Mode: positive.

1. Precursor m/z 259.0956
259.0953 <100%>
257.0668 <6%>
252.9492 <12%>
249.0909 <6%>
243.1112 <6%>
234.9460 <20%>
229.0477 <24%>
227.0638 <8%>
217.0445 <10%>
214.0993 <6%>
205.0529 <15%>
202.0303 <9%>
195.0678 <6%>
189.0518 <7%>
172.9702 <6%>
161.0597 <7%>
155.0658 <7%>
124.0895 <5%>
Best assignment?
Best ion formula, uncertain: C15H15O4+. May be an in-source fragment. RT = 147 s

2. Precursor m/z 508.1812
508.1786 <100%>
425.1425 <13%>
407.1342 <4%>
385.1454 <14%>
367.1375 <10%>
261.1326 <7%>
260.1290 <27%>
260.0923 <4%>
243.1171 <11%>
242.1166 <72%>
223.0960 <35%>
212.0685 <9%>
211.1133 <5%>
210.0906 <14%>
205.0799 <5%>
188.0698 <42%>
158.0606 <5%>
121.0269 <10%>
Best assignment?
Ion C24H30NO11+, likely [M+H]+ of C24H29NO11; structure open. This scan alone may not settle the call. RT = 152 s.
Peak formulas, by exact mass: m/z 121.0269 C7H5O2+ | m/z 158.0606 C10H8NO+ | m/z 188.0698 C11H10NO2+ | m/z 210.0906 C14H12NO+ | m/z 211.1133 C15H15O+ | m/z 223.0960 C12H15O4+ | m/z 242.1166 C15H16NO2+ | m/z 260.0923 C14H14NO4+ | m/z 260.1290 C15H18NO3+ | m/z 367.1375 C18H23O8+ | m/z 385.1454 C18H25O9+ | m/z 407.1342 C20H23O9+ | m/z 425.1425 C20H25O10+ (C4H5NO lost) | m/z 508.1786 C24H30NO11+ precursor

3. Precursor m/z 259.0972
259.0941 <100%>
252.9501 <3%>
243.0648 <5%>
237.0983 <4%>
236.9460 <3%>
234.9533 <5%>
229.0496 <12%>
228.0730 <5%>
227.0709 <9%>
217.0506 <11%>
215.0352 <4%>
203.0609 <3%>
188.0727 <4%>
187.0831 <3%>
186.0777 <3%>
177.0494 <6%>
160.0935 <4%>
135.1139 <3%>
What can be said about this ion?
Best ion formula, uncertain: C15H15O4+. RT = 155 s

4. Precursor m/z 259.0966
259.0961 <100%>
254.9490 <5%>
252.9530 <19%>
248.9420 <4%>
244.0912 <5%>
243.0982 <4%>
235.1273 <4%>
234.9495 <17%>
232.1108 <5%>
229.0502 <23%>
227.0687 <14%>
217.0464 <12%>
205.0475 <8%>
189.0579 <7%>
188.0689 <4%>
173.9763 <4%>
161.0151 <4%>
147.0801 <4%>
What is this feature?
The ion is C15H15O4+. RT = 156 s

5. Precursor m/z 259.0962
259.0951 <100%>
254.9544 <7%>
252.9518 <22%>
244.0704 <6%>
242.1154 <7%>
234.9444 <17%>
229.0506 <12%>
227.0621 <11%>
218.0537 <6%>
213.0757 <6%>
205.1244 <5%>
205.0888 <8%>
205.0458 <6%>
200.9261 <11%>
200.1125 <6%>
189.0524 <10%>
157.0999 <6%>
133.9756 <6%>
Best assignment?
Best ion formula, uncertain: C15H15O4+. RT = 157 s

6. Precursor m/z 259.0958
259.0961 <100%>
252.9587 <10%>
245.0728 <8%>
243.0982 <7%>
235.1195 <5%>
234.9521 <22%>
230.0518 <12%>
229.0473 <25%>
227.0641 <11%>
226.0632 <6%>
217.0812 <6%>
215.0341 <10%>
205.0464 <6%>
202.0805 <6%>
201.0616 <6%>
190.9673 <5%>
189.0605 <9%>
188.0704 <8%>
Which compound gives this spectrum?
Best ion formula, uncertain: C15H15O4+. RT = 159 s

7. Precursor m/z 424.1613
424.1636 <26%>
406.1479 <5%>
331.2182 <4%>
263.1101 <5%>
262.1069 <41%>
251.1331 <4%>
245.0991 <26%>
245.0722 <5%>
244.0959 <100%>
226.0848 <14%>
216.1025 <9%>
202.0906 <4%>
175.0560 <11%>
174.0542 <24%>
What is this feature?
Ion C20H26NO9+, likely [M+H]+ of C20H25NO9; structure open. RT = 161 s.
Peak formulas, by exact mass: m/z 174.0542 C10H8NO2+ | m/z 216.1025 C13H14NO2+ | m/z 226.0848 C14H12NO2+ | m/z 244.0959 C14H14NO3+ | m/z 262.1069 C14H16NO4+ | m/z 406.1479 C20H24NO8+ (H2O lost) | m/z 424.1636 C20H26NO9+ precursor

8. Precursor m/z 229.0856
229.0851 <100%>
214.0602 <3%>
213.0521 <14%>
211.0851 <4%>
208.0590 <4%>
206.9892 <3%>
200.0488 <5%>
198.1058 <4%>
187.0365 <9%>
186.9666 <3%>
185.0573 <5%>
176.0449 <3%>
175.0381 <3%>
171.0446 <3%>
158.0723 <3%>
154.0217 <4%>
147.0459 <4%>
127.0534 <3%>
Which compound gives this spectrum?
Best ion formula, uncertain: C14H13O3+. RT = 162 s

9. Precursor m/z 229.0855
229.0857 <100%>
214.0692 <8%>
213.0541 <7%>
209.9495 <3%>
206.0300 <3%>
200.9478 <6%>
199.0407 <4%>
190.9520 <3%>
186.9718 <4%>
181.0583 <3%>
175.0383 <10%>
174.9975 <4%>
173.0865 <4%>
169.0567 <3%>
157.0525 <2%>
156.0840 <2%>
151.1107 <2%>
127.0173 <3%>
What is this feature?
Best ion formula, uncertain: C14H13O3+. RT = 163 s

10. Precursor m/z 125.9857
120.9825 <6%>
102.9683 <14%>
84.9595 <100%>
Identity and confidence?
Probably not a sample metabolite as such: calcium adduct ion, CaC3H4NO2+. RT = 164 s

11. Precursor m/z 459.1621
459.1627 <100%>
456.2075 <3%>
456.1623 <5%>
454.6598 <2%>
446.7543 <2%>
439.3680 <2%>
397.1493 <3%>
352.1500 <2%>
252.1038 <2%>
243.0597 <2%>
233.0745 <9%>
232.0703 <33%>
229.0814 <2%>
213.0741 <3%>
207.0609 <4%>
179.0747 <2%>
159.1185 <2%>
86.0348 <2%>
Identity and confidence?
Best ion formula, uncertain: C22H28NaO9+. RT = 166 s.
Structure candidates for C22H28O9 [M+Na]+, most likely first: COc1cc(C(O)C(CO)Oc2c(OC)cc(C=CCO)cc2OC)cc(OC)c1O 0.30 | COc1cc(CC2CO2)cc(OC)c1OC(C)C(O)c1cc(OC)c(OC)c(O)c1O (in silico) 0.05 | something else 0.65
Peak formulas, by exact mass: m/z 207.0609 C9H12NaO4+ | m/z 229.0814 C12H14NaO3+ | m/z 459.1627 C22H28NaO9+ precursor

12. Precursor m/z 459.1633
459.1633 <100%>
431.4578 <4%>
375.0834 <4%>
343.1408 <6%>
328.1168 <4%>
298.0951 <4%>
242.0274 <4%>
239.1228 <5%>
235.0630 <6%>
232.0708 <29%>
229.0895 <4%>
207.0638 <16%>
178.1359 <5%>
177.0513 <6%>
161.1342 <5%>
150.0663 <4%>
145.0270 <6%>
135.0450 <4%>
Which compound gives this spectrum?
Best ion formula, uncertain: C22H28NaO9+. This scan alone may not settle the call. RT = 167 s.
Peak formulas, by exact mass: m/z 135.0450 C8H7O2+ | m/z 177.0513 C8H10NaO3+ | m/z 229.0895 C7H17O8+ | m/z 343.1408 C16H23O8+ | m/z 459.1633 C22H28NaO9+ precursor

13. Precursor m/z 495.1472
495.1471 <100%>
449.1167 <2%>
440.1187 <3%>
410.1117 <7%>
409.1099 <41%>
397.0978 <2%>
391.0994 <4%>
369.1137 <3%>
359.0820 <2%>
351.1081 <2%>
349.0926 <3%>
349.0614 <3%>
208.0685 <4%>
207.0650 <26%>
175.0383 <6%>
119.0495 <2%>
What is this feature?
[M+Na]+ of C21H28O12; probably COc1cc(C=CC(=O)OCC2OC(OC(C)(C)C(=O)O)C(O)C(O)C2O)cc(OC)c1O or a near isomer. Likely class: Cinnamic acids and derivatives. RT = 167 s.
Structure candidates for C21H28O12 [M+Na]+, most likely first: COc1cc(C=CC(=O)OCC2OC(OC(C)(C)C(=O)O)C(O)C(O)C2O)cc(OC)c1O 0.72 | something else 0.28
Peak formulas, by exact mass: m/z 119.0495 C8H7O+ | m/z 175.0383 C10H7O3+ | m/z 207.0650 C11H11O4+ | m/z 349.0926 C17H17O8+ | m/z 351.1081 C17H19O8+ | m/z 369.1137 C15H22NaO9+

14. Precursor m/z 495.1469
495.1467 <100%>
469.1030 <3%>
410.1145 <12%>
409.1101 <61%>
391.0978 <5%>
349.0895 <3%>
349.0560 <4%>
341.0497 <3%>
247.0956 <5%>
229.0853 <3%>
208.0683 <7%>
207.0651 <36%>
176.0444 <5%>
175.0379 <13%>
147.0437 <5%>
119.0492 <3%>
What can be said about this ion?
[M+Na]+ of C21H28O12; probably COc1cc(C=CC(=O)OCC2OC(OC(C)(C)C(=O)O)C(O)C(O)C2O)cc(OC)c1O or a near isomer. Likely class: Cinnamic acids and derivatives. RT = 168 s.
Structure candidates for C21H28O12 [M+Na]+, most likely first: COc1cc(C=CC(=O)OCC2OC(OC(C)(C)C(=O)O)C(O)C(O)C2O)cc(OC)c1O 0.72 | something else 0.28
Peak formulas, by exact mass: m/z 119.0492 C8H7O+ | m/z 147.0437 C9H7O2+ | m/z 207.0651 C11H11O4+ | m/z 349.0895 C15H18NaO8+ | m/z 391.0978 C17H20NaO9+ | m/z 495.1467 C21H28NaO12+ precursor

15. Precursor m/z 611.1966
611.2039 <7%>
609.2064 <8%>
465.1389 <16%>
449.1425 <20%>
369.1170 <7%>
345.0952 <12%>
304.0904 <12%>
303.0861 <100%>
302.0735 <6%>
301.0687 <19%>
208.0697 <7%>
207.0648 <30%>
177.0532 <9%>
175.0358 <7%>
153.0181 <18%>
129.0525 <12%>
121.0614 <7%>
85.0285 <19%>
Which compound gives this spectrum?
Tentatively Hesperidin, COc1ccc(C2CC(=O)c3c(O)cc(OC4OC(COC5OC(C)C(O)C(O)C5O)C(O)C(O)C4O)cc3O2)cc1O or a related isomer (C28H34O15, [M+H]+). Likely class: Flavonoids. RT = 168 s.
Structure candidates for C28H34O15 [M+H]+, most likely first: Hesperidin, COc1ccc(C2CC(=O)c3c(O)cc(OC4OC(COC5OC(C)C(O)C(O)C5O)C(O)C(O)C4O)cc3O2)cc1O 0.63 | Neohesperidin, COc1ccc(C2CC(=O)c3c(O)cc(OC4OC(CO)C(O)C(O)C4OC4OC(C)C(O)C(O)C4O)cc3O2)cc1O 0.04 | Clematin, COc1cc(C2CC(=O)c3c(O)cc(OC4OC(COC5OC(C)C(O)C(O)C5O)C(O)C(O)C4O)cc3O2)ccc1O 0.04 | something else 0.29
Peak formulas, by exact mass: m/z 85.0285 C4H5O2+ | m/z 153.0181 C7H5O4+ | m/z 177.0532 C10H9O3+ | m/z 207.0648 C11H11O4+ | m/z 301.0687 C16H13O6+ | m/z 303.0861 C16H15O6+ | m/z 345.0952 C18H17O7+ | m/z 369.1170 C17H21O9+ | m/z 449.1425 C22H25O10+ | m/z 465.1389 C22H25O11+

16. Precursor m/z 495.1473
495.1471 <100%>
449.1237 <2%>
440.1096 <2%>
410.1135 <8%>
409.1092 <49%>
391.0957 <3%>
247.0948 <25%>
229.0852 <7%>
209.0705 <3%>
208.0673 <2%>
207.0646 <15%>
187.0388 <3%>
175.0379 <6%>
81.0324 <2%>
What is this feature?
[M+Na]+ of C21H28O12; probably COc1cc(C=CC(=O)OCC2OC(OC(C)(C)C(=O)O)C(O)C(O)C2O)cc(OC)c1O or a near isomer. Likely class: Cinnamic acids and derivatives. RT = 169 s.
Structure candidates for C21H28O12 [M+Na]+, most likely first: COc1cc(C=CC(=O)OCC2OC(OC(C)(C)C(=O)O)C(O)C(O)C2O)cc(OC)c1O 0.71 | something else 0.29
Peak formulas, by exact mass: m/z 187.0388 C11H7O3+ | m/z 207.0646 C11H11O4+ | m/z 495.1471 C21H28NaO12+ precursor

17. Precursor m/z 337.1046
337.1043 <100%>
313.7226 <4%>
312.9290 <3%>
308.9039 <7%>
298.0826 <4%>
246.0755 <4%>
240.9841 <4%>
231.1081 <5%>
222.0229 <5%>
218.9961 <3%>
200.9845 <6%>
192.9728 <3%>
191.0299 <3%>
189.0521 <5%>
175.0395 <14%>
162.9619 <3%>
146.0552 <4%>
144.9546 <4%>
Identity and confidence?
Best ion formula, uncertain: C18H18NaO5+. This scan alone may not settle the call. RT = 171 s

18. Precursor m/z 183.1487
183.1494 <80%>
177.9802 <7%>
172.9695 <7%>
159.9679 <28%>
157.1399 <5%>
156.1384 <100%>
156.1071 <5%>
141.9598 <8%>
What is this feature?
Ion C10H19N2O+, likely [M+H]+ of C10H18N2O; structure open. This scan alone may not settle the call. RT = 173 s.
Peak formulas, by exact mass: m/z 156.1384 C9H18NO+ (HCN lost) | m/z 183.1494 C10H19N2O+ precursor

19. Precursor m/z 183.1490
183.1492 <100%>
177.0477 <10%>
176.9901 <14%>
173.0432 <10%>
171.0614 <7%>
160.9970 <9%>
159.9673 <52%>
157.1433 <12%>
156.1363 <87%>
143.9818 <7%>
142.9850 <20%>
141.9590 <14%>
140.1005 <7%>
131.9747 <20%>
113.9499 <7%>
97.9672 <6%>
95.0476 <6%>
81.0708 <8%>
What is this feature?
The ion is C10H19N2O+. This scan alone may not settle the call. Much of the strong signal is not assigned to this ion. RT = 174 s

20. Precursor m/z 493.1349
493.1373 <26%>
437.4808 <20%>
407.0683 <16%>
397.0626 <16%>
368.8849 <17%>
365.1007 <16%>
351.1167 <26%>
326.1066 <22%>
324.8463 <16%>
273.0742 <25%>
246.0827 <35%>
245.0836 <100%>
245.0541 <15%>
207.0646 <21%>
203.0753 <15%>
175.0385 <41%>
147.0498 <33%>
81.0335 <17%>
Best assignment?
Best ion formula, uncertain: C23H25O12+. This scan alone may not settle the call. Much of the strong signal is not assigned to this ion. RT = 175 s

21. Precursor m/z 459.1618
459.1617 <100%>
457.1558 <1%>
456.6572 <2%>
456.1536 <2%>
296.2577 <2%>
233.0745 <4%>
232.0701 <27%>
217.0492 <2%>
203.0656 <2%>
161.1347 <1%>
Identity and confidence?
Best ion formula, uncertain: C22H28NaO9+. This scan alone may not settle the call. RT = 177 s.
Peak formulas, by exact mass: m/z 217.0492 C12H9O4+ | m/z 459.1617 C22H28NaO9+ precursor

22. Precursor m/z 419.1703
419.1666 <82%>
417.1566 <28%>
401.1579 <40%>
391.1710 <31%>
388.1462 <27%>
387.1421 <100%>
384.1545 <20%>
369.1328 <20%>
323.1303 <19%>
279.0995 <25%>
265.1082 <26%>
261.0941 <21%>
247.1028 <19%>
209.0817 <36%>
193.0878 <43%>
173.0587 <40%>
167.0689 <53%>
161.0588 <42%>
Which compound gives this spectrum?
Ion C22H27O8+, likely [M+H]+ of C22H26O8; structure open. RT = 177 s.
Structure candidates for C22H26O8 [M+H]+, most likely first: syringaresinol, COc1cc(C2OCC3C(c4cc(OC)c(O)c(OC)c4)OCC23)cc(OC)c1O 0.34 | COC(=O)C1=CCCC2C13CCC(C)C21CC(C2=CC(OC)OC2=O)OC1OC3=O 0.03 | something else 0.63
Peak formulas, by exact mass: m/z 161.0588 C10H9O2+ | m/z 167.0689 C9H11O3+ | m/z 173.0587 C11H9O2+ | m/z 209.0817 C11H13O4+ | m/z 265.1082 C14H17O5+ | m/z 323.1303 C20H19O4+ (C2H8O4 lost) | m/z 369.1328 C21H21O6+ (CH6O2 lost) | m/z 387.1421 C21H23O7+ (CH4O lost) | m/z 401.1579 C22H25O7+ (H2O lost) | m/z 419.1666 C22H27O8+ precursor

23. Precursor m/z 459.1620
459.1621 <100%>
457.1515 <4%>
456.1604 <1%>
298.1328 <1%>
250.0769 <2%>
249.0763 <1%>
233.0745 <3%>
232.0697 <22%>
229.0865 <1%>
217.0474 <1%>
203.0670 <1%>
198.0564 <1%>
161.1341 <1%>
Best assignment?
Best ion formula, uncertain: C22H28NaO9+. This scan alone may not settle the call. RT = 178 s.
Peak formulas, by exact mass: m/z 203.0670 C10H12NaO3+ | m/z 229.0865 C14H13O3+ | m/z 249.0763 C13H13O5+ | m/z 459.1621 C22H28NaO9+ precursor

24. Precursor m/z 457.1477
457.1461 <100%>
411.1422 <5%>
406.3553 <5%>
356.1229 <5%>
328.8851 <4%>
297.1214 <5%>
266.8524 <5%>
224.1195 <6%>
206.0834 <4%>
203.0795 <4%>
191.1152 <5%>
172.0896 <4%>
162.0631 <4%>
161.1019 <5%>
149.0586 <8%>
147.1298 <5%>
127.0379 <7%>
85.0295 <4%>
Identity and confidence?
Best ion formula, uncertain: C22H26NaO9+. This ion alone may not settle the call. RT = 180 s

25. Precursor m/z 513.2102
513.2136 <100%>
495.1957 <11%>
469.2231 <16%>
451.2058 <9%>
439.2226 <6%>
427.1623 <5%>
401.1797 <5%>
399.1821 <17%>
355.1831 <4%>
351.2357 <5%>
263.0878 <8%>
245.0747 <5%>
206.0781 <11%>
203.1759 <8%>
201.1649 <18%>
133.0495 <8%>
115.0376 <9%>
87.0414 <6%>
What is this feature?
Best ion formula, uncertain: C26H34NaO9+. This scan alone may not settle the call. RT = 182 s.
Peak formulas, by exact mass: m/z 133.0495 C5H9O4+ | m/z 201.1649 C15H21+ | m/z 263.0878 C12H16NaO5+ | m/z 399.1821 C23H27O6+ | m/z 451.2058 C25H32NaO6+ (CH2O3 lost) | m/z 469.2231 C25H34NaO7+ (CO2 lost) | m/z 495.1957 C26H32NaO8+ (H2O lost) | m/z 513.2136 C26H34NaO9+ precursor

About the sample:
Source: Citrus sinensis
Mass spectrometer: maXis 4G
Preparation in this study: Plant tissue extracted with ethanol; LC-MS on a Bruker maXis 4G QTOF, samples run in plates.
This injection: strain: Hamlin; material: Roots
Study: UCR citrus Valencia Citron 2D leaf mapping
